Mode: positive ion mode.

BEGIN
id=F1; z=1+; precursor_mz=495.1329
  70.065, 46 C4H8N+
  84.081, 31 C5H10N+
  145.061, 83 C5H9N2O3+
  145.097, 38 C6H13N2O2+
  177.033, 100
  179.049, 74
  184.071, 28 C7H10N3O3+
  189.123, 38 C8H17N2O3+
  202.082, 83 C7H12N3O4+
  228.098, 47 C9H14N3O4+
  234.054, 27
  321.086, 64 C10H17N4O6S+
  323.102, 81 C10H19N4O6S+
  333.214, 46
END
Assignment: Likely formula C16H26N6O8S2 ([M+H]+, ion C16H27N6O8S2+). RT 43 s.

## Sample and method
Study organism: Mammalia
MS platform: Q Exactive
Method: LC-MS/MS, Q Exactive, DDA
Extract: 50% methanol
Material: in vitro digested food
Dataset: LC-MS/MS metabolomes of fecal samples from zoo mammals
